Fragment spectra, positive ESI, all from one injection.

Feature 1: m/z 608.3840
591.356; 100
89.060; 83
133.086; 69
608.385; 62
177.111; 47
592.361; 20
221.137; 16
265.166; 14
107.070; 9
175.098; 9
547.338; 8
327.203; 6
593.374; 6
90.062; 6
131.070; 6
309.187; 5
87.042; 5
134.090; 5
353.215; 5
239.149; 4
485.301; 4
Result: [M+NH4]+ of C26H54O14, probably HO-PEG13-OH, OCCOCCOCCOCCOCCOCCOCCOCCOCCOCCOCCOCCOCCO. Estimated probability 0.86. Eluted at 147 s.
Peak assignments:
- 89.060: C4H9O2+ from *CCOCCO
- 107.070: C4H11O3+ from *OCCOCCO
- 131.070: C6H11O3+
- 133.086: C6H13O3+ from *CCOCCOCCO
- 177.111: C8H17O4+ from *CCOCCOCCOCCO
- 221.137: C10H21O5+ from *CCOCCOCCOCCOCCO
- 239.149: C10H23O6+ from *OCCOCCOCCOCCOCCO
- 265.166: C15H23NO3+•
- 591.356: C26H55O14+ (loss of NH3)
- 608.385: C26H58NO14+ precursor
Candidates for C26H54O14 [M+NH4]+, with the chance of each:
- HO-PEG13-OH, OCCOCCOCCOCCOCCOCCOCCOCCOCCOCCOCCOCCOCCO, p=86%
- not listed, p=14%

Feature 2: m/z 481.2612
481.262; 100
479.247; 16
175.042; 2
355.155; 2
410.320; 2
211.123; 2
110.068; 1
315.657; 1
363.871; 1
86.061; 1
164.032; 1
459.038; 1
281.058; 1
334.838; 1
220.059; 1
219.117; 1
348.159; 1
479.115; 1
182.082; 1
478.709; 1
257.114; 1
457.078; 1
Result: The ion is C20H42NaO11+. This ion alone may not settle the call. Eluted at 148 s.

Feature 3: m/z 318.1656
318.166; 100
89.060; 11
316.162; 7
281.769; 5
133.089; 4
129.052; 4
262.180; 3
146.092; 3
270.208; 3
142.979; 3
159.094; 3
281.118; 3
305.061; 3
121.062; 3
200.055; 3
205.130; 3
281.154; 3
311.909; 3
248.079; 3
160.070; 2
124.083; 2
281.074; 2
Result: Small ions: 146.092 C5H12N3O2+, 89.060 C4H9O2+. Formula: undetermined. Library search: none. Eluted at 148 s.

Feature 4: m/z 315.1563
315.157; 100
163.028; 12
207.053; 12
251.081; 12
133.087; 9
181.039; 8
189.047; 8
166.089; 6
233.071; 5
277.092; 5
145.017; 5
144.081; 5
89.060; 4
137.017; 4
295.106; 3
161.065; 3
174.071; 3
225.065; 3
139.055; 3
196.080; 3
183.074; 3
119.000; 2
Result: Small ions: 89.060 C4H9O2+. Formula: undetermined. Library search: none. Eluted at 149 s.

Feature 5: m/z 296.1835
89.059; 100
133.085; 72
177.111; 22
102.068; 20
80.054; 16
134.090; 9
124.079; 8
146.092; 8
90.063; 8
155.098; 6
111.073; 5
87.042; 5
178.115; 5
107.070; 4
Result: Small ions: 146.092 C5H12N3O2+, 89.059 C4H9O2+. Formula: undetermined. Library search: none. Eluted at 150 s.

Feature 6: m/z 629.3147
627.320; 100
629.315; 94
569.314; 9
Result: The ion is C26H54KO14+. This ion alone may not settle the call. Eluted at 150 s.

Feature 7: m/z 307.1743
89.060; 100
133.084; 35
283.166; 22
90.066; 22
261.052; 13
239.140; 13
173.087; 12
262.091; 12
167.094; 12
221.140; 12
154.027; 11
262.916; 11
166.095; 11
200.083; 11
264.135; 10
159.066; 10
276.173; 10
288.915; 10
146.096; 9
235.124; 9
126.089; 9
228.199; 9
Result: Ion formula probably C14H27O7+. A better scan would help confirm this. Much of the strong signal is not assigned to this ion. Eluted at 151 s.

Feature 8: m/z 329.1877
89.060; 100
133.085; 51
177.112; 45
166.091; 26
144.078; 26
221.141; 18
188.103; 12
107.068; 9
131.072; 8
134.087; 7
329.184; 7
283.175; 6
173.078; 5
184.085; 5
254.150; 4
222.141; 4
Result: Small ions: 89.060 C4H9O2+. Tentative formulas, best first: C17H30O4P+ (57% of fragment height). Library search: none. Eluted at 154 s.

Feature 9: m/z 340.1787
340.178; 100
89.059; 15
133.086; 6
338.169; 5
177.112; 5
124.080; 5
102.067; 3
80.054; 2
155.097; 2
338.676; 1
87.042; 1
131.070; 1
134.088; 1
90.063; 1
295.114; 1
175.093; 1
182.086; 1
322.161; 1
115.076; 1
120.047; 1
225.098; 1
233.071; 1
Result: Small ions: 133.086 C6H13O3+, 89.059 C4H9O2+. Formula: undetermined. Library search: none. Eluted at 154 s.

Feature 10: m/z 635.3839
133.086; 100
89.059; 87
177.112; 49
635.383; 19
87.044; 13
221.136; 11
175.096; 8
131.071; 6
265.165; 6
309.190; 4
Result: [M+H]+ of C28H58O15, probably HO-PEG14-OH, OCCOCCOCCOCCOCCOCCOCCOCCOCCOCCOCCOCCOCCOCCO. Estimated probability 0.80. Eluted at 155 s.
Peak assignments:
- 87.044: C4H7O2+
- 89.059: C4H9O2+ from *CCOCCO
- 131.071: C6H11O3+
- 133.086: C6H13O3+ from *CCOCCOCCO
- 175.096: C8H15O4+
- 177.112: C8H17O4+ from *CCOCCOCCOCCO
- 265.165: C12H25O6+ from *CCOCCOCCOCCOCCOCCO
- 309.190: C14H29O7+ from *CCOCCOCCOCCOCCOCCOCCO
- 635.383: C28H59O15+ precursor
Candidates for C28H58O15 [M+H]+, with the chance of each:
- HO-PEG14-OH, OCCOCCOCCOCCOCCOCCOCCOCCOCCOCCOCCOCCOCCOCCO, p=80%
- not listed, p=20%

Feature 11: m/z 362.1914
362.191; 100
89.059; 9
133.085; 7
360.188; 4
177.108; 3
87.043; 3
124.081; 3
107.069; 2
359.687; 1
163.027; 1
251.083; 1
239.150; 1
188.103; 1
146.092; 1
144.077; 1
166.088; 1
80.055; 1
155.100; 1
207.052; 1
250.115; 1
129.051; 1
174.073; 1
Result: Small ions: 107.069 C4H11O3+, 89.059 C4H9O2+, 87.043 C4H7O2+. Formula: undetermined. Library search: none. Eluted at 156 s.

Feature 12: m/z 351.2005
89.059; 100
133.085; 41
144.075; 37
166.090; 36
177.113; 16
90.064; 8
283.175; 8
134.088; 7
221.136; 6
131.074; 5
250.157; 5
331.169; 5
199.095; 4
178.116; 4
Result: Likely formula C16H30O8 ([M+H]+, ion C16H31O8+). A better scan would help confirm this. Estimated probability 0.71. Eluted at 156 s.
Peak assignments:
- 89.059: C4H9O2+
- 133.085: C6H13O3+
- 283.175: C12H27O7+ (loss of C4H4O)

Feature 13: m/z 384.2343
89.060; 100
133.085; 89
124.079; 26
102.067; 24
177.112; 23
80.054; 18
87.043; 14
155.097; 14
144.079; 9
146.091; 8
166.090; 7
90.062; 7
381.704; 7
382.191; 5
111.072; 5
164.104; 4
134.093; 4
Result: Small ions: 89.060 C4H9O2+, 87.043 C4H7O2+. Formula: undetermined. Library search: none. Eluted at 159 s.

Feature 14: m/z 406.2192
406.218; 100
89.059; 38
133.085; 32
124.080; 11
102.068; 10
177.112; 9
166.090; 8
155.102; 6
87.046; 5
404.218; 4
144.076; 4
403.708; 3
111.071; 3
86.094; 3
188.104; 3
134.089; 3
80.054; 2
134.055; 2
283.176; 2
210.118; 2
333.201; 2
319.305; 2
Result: Small ions: 144.076 C5H10N3O2+, 89.059 C4H9O2+. Formula: undetermined. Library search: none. Eluted at 160 s.

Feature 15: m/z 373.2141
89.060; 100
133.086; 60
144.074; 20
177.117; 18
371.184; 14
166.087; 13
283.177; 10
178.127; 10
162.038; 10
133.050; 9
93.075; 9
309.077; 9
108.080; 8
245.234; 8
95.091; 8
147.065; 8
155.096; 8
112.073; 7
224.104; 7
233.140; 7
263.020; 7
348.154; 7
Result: Small ions: 133.086 C6H13O3+, 108.080 C7H10N+, 89.060 C4H9O2+. Formula: undetermined. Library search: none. Eluted at 160 s.

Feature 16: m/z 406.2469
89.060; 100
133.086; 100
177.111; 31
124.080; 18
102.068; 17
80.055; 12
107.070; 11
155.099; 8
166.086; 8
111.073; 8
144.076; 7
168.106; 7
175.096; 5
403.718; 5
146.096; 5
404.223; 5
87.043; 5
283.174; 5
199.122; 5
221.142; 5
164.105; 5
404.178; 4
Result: Small ions: 146.096 C10H12N+, 133.086 C6H13O3+, 107.070 C4H11O3+, 89.060 C4H9O2+, 87.043 C4H7O2+. Formula: undetermined. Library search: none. Eluted at 161 s.

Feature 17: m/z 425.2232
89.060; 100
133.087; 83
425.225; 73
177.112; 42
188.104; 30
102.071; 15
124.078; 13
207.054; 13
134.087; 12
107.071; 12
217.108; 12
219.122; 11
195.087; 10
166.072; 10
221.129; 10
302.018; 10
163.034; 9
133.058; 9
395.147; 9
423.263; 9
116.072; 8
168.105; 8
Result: Small ions: 107.071 C4H11O3+, 89.060 C4H9O2+. Formula: undetermined. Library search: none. Eluted at 161 s.

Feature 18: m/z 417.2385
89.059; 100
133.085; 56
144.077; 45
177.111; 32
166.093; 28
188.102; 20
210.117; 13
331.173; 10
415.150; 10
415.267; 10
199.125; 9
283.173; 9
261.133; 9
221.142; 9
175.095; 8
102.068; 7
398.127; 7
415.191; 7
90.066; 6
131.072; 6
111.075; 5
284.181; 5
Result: Probably not a sample metabolite as such: magnesium adduct ion, MgC13H37N4O9+. Estimated probability 0.59. Eluted at 161 s.

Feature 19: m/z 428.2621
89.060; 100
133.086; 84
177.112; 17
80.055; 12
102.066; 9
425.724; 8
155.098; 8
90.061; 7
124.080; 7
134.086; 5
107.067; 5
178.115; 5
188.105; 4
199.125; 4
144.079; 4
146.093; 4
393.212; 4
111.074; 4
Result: Ion formula probably C22H38NO7+. The call may need more than this one scan. Estimated probability 0.56. Eluted at 162 s.
Peak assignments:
- 89.060: C4H9O2+
- 133.086: C6H13O3+
- 177.112: C8H17O4+

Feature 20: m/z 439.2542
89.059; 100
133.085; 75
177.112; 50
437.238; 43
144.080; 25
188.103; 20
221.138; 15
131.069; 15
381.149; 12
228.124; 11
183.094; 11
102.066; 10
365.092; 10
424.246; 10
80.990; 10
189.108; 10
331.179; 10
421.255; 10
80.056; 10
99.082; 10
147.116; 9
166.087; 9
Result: Small ions: 147.116 C11H15+, 144.080 C10H10N+, 102.066 C3H8N3O+, 89.059 C4H9O2+. Formula: undetermined. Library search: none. Eluted at 162 s.

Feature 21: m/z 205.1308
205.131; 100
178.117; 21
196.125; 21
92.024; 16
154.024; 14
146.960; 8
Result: The ion is C10H18N2NaO+. A better scan would help confirm this. Eluted at 164 s.

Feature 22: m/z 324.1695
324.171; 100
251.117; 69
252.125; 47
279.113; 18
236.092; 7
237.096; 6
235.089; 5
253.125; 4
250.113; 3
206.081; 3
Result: [M+H]+ of C19H21N3O2; a weak lead is COc1ccc(-c2nc3ccc(C)cn3c2CC(=O)N(C)C)cc1 or something close to it. Estimated probability 0.51. Eluted at 164 s.
Peak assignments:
- 251.117: C16H15N2O+ (loss of C3H7NO)
- 252.125: C16H16N2O+•
- 279.113: C17H15N2O2+ (loss of C2H7N)
- 324.171: C19H22N3O2+ precursor
Candidates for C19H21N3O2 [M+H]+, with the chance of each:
- COc1ccc(-c2nc3ccc(C)cn3c2CC(=O)N(C)C)cc1, p=13%
- Cc1ccc(-c2[nH]c3cc(=O)c(C)cn3c2CC(=O)N(C)C)cc1, p=6%
- Cc1ccc(-c2nc3c(O)cc(C)cn3c2CC(=O)N(C)C)cc1, p=5%
- not listed, p=76%

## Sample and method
Species: Homo sapiens
MS platform: maXis
Treatment: diet with fewer than 10 types of plants
Method: maXis QTOF LC-MS
Project: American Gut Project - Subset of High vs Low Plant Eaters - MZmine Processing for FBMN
